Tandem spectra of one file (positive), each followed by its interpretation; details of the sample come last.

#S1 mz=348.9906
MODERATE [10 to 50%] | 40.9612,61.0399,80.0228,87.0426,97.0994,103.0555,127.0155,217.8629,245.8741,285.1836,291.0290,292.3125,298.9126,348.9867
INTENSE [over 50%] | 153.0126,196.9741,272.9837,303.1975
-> Ion formula probably C9H18Cl3NaO4P+. Much of the strong signal is not assigned to this ion.

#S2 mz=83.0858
FAINT [up to 10%] | 42.0327,53.0385 [C4H5+ (loss of C2H6)],56.0489
MODERATE [10 to 50%] | 43.0542 [C3H7+ (loss of C3H4)],54.9468,83.0848 [C6H11+ (precursor)]
INTENSE [over 50%] | 41.0392 [C3H5+ (loss of C3H6)],53.9391,55.0545 [C4H7+ (loss of C2H4)]
-> Ion formula C6H11+; adduct and structure open. Estimated probability 0.94.

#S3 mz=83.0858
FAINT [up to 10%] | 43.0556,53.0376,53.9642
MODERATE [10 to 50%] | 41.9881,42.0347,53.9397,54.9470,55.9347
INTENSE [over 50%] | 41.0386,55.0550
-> Ion formula probably C6H11+. This ion alone may not settle the call.

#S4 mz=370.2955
FAINT [up to 10%] | 109.1013,121.1011,135.1170,144.1012 [C7H14NO2+],191.1786 [C14H23+],209.1891 [C14H25O+],311.2208 [C18H31O4+ (loss of C3H9N)]
MODERATE [10 to 50%] | 60.0811 [C3H10N+],370.2943 [C21H40NO4+ (precursor)]
INTENSE [over 50%] | 85.0285 [C4H5O2+]
-> Likely formula C21H40NO4 ([M]+, ion C21H40NO4+). Estimated probability 0.88.

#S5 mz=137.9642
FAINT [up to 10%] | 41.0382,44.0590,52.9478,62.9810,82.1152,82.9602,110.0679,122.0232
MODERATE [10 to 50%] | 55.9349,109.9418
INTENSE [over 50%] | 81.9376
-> Likely inorganic or metal-containing ion. Estimated probability 0.80.

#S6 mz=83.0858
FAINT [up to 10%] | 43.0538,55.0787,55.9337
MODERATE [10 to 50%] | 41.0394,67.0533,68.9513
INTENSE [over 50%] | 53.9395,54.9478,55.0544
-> Ion formula probably C6H11+. This spectrum alone may not be enough to confirm it. Much of the strong signal is not assigned to this ion.

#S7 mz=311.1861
FAINT [up to 10%] | 111.0448 [C6H7O2+],153.0545 [C8H9O3+],181.0487,191.1063,210.1198,255.1233
MODERATE [10 to 50%] | 57.0703 [C4H9+],237.1116 [C13H17O4+ (loss of C4H10O)]
INTENSE [over 50%] | 209.1171 [C12H17O3+]
-> Ion formula probably C17H27O5+. This spectrum alone may not be enough to confirm it. Estimated probability 0.78.

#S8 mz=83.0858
FAINT [up to 10%] | 43.0541 [C3H7+ (loss of C3H4)],55.0812,67.0554
MODERATE [10 to 50%] | 40.9712,54.9461
INTENSE [over 50%] | 41.0391 [C3H5+ (loss of C3H6)],53.9402,55.0551 [C4H7+ (loss of C2H4)]
-> Ion formula probably C6H11+. This ion alone may not settle the call. Estimated probability 0.89.

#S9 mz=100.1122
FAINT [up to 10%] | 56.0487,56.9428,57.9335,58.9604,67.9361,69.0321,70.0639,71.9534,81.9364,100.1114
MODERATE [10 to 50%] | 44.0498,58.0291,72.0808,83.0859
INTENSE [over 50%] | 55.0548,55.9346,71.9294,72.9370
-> Likely formula C6H13N ([M+H]+, ion C6H14N+). Much of the strong signal is not assigned to this ion.

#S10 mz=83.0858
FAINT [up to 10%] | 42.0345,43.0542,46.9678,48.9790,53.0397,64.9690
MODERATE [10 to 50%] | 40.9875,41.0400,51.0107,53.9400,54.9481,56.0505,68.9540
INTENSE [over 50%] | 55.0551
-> Ion formula probably C6H11+. This spectrum alone may not be enough to confirm it.

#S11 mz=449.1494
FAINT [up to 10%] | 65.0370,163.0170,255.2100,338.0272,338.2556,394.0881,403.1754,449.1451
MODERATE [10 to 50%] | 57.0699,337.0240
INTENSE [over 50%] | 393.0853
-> Precursor loses C4H8 to 393.0853. By mass alone: 57.0699 C4H9+. Ranked ion formulas (unconfirmed): C20H25N4O6S+ 0.21.

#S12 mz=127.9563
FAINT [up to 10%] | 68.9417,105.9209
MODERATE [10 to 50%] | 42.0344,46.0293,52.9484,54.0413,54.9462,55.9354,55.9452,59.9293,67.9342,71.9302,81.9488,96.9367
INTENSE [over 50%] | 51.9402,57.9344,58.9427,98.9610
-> Likely inorganic or metal-containing ion. Estimated probability 0.80.

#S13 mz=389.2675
FAINT [up to 10%] | 121.1015 [C9H13+],181.1214 [C11H17O2+],185.1288,191.1439,197.1707,215.1396,251.1774
MODERATE [10 to 50%] | 145.0990,177.1265 [C12H17O+],195.1364,209.1278,295.2068,335.2378,353.2461 [C24H33O2+ (loss of 2 H2O)],354.2496,371.2572 [C24H35O3+ (loss of H2O)],389.2687 [C24H37O4+ (precursor)]
INTENSE [over 50%] | 97.0646 [C6H9O+]
-> Likely 7alpha-hydroxy-3-oxochol-4-en-24-oate, CC(CCC(=O)O)C1CCC2C3C(O)CC4=CC(=O)CCC4(C)C3CCC12C or a close isomer (C24H36O4, [M+H]+). Likely class: Steroids and steroid derivatives. Estimated probability 0.77.
Chance of each structure for C24H36O4 [M+H]+: 7alpha-hydroxy-3-oxochol-4-en-24-oate, CC(CCC(=O)O)C1CCC2C3C(O)CC4=CC(=O)CCC4(C)C3CCC12C, p=0.42; 6beta-Hydroxy-3-oxochol-4-en-24-oic Acid, CC(CCC(=O)O)C1CCC2C3CC(O)C4=CC(=O)CCC4(C)C3CCC12C, p=0.05; CC(CCC(=O)O)C1CCC2C3CCC4=CC(=O)CCC4(C)C3(O)CCC12C, p=0.04; not listed, p=0.49

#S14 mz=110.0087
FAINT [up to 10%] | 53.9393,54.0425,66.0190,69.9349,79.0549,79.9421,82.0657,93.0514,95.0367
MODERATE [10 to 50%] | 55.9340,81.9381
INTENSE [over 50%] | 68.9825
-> Likely inorganic or metal-containing ion. Estimated probability 0.80.

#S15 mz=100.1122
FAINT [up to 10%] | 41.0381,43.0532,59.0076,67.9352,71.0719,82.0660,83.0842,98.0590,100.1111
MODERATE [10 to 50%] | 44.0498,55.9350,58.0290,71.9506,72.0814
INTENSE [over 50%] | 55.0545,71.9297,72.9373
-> Likely formula C6H13N ([M+H]+, ion C6H14N+). Much of the strong signal is not assigned to this ion.

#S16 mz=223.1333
MODERATE [10 to 50%] | 41.0389 [C3H5+],43.0550 [C3H7+],55.0186 [C3H3O+],57.0704 [C4H9+],65.0391 [C5H5+],79.0543 [C6H7+],81.0703 [C6H9+],93.0700 [C7H9+],99.0804 [C6H11O+],121.0298,123.0425,137.0601 [C8H9O2+ (loss of C5H10O)],149.0603 [C9H9O2+ (loss of C4H10O)],153.0568
INTENSE [over 50%] | 135.0428,167.0697 [C9H11O3+ (loss of C4H8)],205.1219 [C13H17O2+ (loss of H2O)],223.1319 [C13H19O3+ (precursor)]
-> Ion formula C13H19O3+; adduct and structure open. Estimated probability 0.99.

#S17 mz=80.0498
FAINT [up to 10%] | 52.0163,62.9617,78.0423
MODERATE [10 to 50%] | 51.0230 [C4H3+ (loss of CH3N)],51.9862,78.0332
INTENSE [over 50%] | 53.0395 [C4H5+ (loss of HCN)],80.0494
-> Ion formula probably C5H6N+. This spectrum alone may not be enough to confirm it. Estimated probability 0.84.

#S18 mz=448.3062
FAINT [up to 10%] | 85.0652,119.0833,161.1323 [C12H17+],199.1491,213.1622,227.1779,229.1595,241.1936,338.2553,430.2940 [C26H40NO4+ (loss of H2O)]
MODERATE [10 to 50%] | 76.0398 [C2H6NO2+],158.0820 [C7H12NO3+],209.1322 [C16H17+],227.1428 [C16H19O+],319.2410 [C24H31+],413.2871
INTENSE [over 50%] | 337.2522 [C24H33O+],412.2843 [C26H38NO3+ (loss of 2 H2O)]
-> Likely glycocholic acid, CC(CCC(=O)NCC(=O)O)C1CCC2C3C(O)CC4CC(O)CCC4(C)C3CC(O)C12C or a close isomer (C26H43NO6, [M+H-H2O]+). Likely class: Steroids and steroid derivatives. Estimated probability 0.89.
Chance of each structure for C26H43NO6 [M+H-H2O]+: glycocholic acid, CC(CCC(=O)NCC(=O)O)C1CCC2C3C(O)CC4CC(O)CCC4(C)C3CC(O)C12C, p=0.30; CC(CCC(=O)NCC(=O)O)C1CCC2C3(O)CCC4CC(O)CCC4(C)C3CC(O)C12C, p=0.04; glycohyocholic acid, CC(CCC(=O)NCC(=O)O)C1CCC2C3C(O)C(O)C4CC(O)CCC4(C)C3CCC12C, p=0.04; not listed, p=0.62

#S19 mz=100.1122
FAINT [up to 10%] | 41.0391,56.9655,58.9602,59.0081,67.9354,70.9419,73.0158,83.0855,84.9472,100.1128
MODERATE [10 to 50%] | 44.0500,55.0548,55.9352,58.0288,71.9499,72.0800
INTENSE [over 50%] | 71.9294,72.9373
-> Likely formula C6H13N ([M+H]+, ion C6H14N+). Much of the strong signal is not assigned to this ion.

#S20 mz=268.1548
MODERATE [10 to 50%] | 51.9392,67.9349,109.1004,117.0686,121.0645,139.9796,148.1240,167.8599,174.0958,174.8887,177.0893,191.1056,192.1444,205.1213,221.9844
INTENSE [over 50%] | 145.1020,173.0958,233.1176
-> Precursor loses H2O + NH3 to 233.1176. By mass alone: 121.0645 C8H9O+.

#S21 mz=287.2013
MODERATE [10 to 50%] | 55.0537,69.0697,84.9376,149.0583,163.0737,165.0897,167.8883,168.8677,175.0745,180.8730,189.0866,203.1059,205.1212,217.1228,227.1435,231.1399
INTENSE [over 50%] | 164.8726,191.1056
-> Likely formula C19H26O2 ([M+H]+, ion C19H27O2+).

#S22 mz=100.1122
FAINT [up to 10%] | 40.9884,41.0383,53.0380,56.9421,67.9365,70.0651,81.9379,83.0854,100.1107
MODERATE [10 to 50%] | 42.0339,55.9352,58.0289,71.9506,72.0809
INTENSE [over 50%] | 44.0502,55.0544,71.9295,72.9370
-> Likely formula C6H13N ([M+H]+, ion C6H14N+). Much of the strong signal is not assigned to this ion.

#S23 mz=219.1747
FAINT [up to 10%] | 57.0714,69.0691 [C5H9+],79.0531,84.9962,91.0536 [C7H7+],107.0847 [C8H11+],109.0644 [C7H9O+],119.0855 [C9H11+],123.0773,133.1011 [C10H13+ (loss of C5H10O)],142.0733,161.0956 [C11H13O+ (loss of C4H10)],161.1323 [C12H17+ (loss of C3H6O)],175.1096,175.1488 [C13H19+ (loss of C2H4O)]
MODERATE [10 to 50%] | 121.1006 [C9H13+ (loss of C6H10O)]
INTENSE [over 50%] | 203.1429 [C14H19O+ (loss of CH4)],219.1741 [C15H23O+ (precursor)]
-> [M+H-H2O]+ of C15H24O2; best candidate, uncertain: 3,5-Di-tert-butyl-4-hydroxybenzyl alcohol, CC(C)(C)c1cc(CO)cc(C(C)(C)C)c1O. Likely class: Benzene and substituted derivatives. Estimated probability 0.63.
Chance of each structure for C15H24O2 [M+H-H2O]+: 3,5-Di-tert-butyl-4-hydroxybenzyl alcohol, CC(C)(C)c1cc(CO)cc(C(C)(C)C)c1O, p=0.63; 2,6-di-tert-butyl-4-methoxyphenol, COc1cc(C(C)(C)C)c(O)c(C(C)(C)C)c1, p=0.03; not listed, p=0.34

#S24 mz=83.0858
FAINT [up to 10%] | 55.9342
MODERATE [10 to 50%] | 42.0347,53.0376 [C4H5+ (loss of C2H6)],53.9397
INTENSE [over 50%] | 41.0395 [C3H5+ (loss of C3H6)],54.9478,55.0544 [C4H7+ (loss of C2H4)]
-> Ion formula probably C6H11+. This spectrum alone may not be enough to confirm it. Estimated probability 0.78.

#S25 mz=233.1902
FAINT [up to 10%] | 51.9407,55.0546 [C4H7+],99.0067,113.9071,119.0836,121.0980,128.8716,131.0893,145.0643,159.0509,168.8667,172.8585,201.1250,203.1447,205.1156
MODERATE [10 to 50%] | 57.0709,217.1580 [C15H21O+ (loss of CH4)]
INTENSE [over 50%] | 233.1897 [C16H25O+ (precursor)]
-> Ion formula probably C16H25O+. Estimated probability 0.78.

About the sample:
Species: Homo sapiens
Instrument: 6545 Q-TOF LC/MS
Study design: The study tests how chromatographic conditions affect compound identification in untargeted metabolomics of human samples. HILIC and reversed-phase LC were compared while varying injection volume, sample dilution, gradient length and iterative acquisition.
Run details: dose: 10 uL injection
Project: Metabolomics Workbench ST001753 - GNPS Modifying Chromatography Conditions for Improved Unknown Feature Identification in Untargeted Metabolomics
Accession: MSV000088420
